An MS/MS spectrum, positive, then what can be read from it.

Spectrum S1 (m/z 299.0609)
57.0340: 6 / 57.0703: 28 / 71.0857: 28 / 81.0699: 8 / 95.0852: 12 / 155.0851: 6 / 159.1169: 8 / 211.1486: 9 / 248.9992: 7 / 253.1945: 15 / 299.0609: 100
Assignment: Likely metal adduct ion. This scan alone may not settle the call. Observed at 5.9 min.

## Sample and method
Source: Mus musculus
Acquired on: Q Exactive
Run details: sleep: sleep deprivation; strain: C57BL/6N; time: pre sleep deprivation; method: C18 reverse phase, positive mode, Q Exactive; latitude and longitude as deposited: 42.06 N, 87.67 W; extract: methanol-water (1:1); treatment: BBS (control); material: stool
Dataset: ONR Primary - Stool
